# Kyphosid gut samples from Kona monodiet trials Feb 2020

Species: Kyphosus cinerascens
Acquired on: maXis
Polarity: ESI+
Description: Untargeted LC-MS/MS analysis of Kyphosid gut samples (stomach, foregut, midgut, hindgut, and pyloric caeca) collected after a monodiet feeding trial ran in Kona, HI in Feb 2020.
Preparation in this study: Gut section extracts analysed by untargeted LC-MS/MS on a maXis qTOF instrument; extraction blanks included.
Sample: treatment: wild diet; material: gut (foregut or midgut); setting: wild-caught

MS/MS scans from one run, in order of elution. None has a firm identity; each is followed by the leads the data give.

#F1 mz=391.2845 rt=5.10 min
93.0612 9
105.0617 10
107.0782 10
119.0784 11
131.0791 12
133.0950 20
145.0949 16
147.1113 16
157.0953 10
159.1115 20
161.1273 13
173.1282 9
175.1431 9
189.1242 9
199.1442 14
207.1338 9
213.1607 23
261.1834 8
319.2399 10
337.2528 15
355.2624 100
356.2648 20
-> The ion is C24H39O4+. Some main peaks are unassigned, so the spectrum may be mixed.

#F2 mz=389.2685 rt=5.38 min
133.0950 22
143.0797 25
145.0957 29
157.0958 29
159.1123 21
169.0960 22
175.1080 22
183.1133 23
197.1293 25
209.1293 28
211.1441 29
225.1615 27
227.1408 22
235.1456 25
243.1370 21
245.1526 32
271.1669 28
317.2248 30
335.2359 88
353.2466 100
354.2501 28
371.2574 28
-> The ion is C24H37O4+. A better scan would help confirm this. Some main peaks are unassigned, so the spectrum may be mixed.

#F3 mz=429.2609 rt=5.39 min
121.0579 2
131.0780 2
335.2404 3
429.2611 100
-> The ion is C24H38NaO5+. A better scan would help confirm this.

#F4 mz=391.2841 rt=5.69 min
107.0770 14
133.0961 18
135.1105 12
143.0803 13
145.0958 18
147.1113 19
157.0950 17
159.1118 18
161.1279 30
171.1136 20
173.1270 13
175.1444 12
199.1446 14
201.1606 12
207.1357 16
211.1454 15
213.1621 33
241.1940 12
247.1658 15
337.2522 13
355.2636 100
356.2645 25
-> The ion is C24H39O4+. Some main peaks are unassigned, so the spectrum may be mixed.

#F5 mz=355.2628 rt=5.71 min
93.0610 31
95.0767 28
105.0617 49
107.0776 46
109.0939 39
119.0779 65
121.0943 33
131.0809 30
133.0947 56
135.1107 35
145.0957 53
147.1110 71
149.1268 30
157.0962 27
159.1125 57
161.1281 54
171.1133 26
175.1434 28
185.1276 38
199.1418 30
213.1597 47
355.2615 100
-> The ion is C24H35O2+. Some main peaks are unassigned, so the spectrum may be mixed.

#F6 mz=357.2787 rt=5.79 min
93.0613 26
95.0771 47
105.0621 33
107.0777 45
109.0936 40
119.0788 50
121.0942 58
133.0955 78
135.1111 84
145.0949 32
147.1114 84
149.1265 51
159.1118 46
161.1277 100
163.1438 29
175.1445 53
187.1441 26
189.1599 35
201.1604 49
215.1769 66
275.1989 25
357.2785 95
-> Tentative composition C24H37O2+. Some main peaks are unassigned, so the spectrum may be mixed.

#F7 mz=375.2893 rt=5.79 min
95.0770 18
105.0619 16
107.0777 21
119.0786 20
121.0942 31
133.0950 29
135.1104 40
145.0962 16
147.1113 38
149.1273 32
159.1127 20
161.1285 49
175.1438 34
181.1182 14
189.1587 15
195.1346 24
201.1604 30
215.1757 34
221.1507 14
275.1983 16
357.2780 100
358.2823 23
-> The ion is C24H39O3+. Some main peaks are unassigned, so the spectrum may be mixed.

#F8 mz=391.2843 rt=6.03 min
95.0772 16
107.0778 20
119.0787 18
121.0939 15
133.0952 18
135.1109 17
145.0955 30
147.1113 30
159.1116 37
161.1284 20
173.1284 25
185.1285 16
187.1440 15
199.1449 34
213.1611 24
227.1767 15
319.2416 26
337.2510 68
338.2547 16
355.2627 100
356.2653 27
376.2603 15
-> The ion is C24H39O4+. Some main peaks are unassigned, so the spectrum may be mixed.

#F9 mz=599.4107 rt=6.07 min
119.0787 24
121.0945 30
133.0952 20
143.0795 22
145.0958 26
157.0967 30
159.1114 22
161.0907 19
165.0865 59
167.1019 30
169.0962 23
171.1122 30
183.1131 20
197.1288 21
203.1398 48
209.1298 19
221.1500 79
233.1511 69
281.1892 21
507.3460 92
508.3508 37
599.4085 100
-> Tentative composition C40H55O4+. A better scan would help confirm this. Some main peaks are unassigned, so the spectrum may be mixed.

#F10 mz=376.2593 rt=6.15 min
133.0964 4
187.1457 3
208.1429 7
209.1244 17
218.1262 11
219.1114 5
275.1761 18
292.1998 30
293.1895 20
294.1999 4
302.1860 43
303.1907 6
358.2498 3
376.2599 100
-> The ion is C21H34N3O3+. A better scan would help confirm this.

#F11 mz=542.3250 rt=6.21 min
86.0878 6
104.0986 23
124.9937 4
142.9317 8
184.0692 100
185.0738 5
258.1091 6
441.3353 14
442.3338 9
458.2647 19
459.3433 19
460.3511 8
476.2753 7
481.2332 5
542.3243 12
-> The ion is C28H49NO7P+. A better scan would help confirm this.

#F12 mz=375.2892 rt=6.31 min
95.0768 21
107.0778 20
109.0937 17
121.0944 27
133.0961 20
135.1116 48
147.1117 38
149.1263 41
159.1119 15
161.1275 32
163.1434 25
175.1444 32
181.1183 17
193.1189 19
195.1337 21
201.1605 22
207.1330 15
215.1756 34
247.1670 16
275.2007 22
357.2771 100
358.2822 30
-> The ion is C24H39O3+. Some main peaks are unassigned, so the spectrum may be mixed.

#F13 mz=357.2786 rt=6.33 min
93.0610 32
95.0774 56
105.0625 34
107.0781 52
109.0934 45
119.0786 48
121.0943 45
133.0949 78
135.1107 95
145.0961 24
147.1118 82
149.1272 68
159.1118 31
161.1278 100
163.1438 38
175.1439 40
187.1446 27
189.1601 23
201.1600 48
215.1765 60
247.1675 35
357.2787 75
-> Tentative composition C24H37O2+. Some main peaks are unassigned, so the spectrum may be mixed.

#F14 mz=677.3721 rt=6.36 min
109.0937 1
147.1095 1
164.9158 1
184.0692 3
245.2246 1
263.2363 2 C18H31O+
264.2354 1
337.2726 1
347.0936 1 C12H20NaO10+
365.1016 1
515.3184 10 C25H48NaO9+
516.3265 2
517.3232 1
675.3552 2
677.3723 100 precursor
-> Tentative composition C31H58NaO14+. (p = 0.59)

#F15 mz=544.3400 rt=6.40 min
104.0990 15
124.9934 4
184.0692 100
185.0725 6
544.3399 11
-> The ion is C28H51NO7P+. A better scan would help confirm this.

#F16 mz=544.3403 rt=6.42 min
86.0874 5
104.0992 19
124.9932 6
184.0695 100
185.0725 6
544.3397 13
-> The ion is C28H51NO7P+. A better scan would help confirm this.

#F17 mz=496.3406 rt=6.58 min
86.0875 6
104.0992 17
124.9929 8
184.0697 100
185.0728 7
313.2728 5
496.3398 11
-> The ion is C24H51NO7P+. A better scan would help confirm this.

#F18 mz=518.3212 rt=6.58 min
86.0874 5
104.0999 21
145.0457 7
146.9767 33
313.2731 31 C19H37O3+
314.2740 5
339.2866 5 C19H40NaO3+
459.2495 100 C21H41NaO7P+ (C3H9N lost)
460.2523 23
461.2563 5
515.3079 6
518.3198 13 precursor
-> Tentatively the lipid LPC 16:0 (C24H50NO7P, [M+Na]+). (p = 0.59)

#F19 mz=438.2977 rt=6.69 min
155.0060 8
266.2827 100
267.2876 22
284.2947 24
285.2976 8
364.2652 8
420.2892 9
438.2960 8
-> Tentative composition C21H45NO6P+. A better scan would help confirm this.

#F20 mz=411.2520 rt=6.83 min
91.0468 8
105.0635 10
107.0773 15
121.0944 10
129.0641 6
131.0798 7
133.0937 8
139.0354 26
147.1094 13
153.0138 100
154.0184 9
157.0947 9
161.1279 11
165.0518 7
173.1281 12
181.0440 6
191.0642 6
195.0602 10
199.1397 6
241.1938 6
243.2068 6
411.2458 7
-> Tentative composition C26H35O4+. A better scan would help confirm this. Some main peaks are unassigned, so the spectrum may be mixed.

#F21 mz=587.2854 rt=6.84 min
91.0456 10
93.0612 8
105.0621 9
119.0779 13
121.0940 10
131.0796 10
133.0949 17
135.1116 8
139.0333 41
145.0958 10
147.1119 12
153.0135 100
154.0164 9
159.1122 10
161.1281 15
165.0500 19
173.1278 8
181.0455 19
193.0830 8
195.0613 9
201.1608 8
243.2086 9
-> Tentative composition C32H43O10+. A better scan would help confirm this. Some main peaks are unassigned, so the spectrum may be mixed.

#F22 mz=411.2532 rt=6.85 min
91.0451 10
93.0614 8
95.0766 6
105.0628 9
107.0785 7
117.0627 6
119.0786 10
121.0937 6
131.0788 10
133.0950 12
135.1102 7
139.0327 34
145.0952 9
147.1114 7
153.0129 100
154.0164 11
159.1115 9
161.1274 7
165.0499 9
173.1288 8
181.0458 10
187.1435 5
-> The ion is C26H35O4+. A better scan would help confirm this. Some main peaks are unassigned, so the spectrum may be mixed.
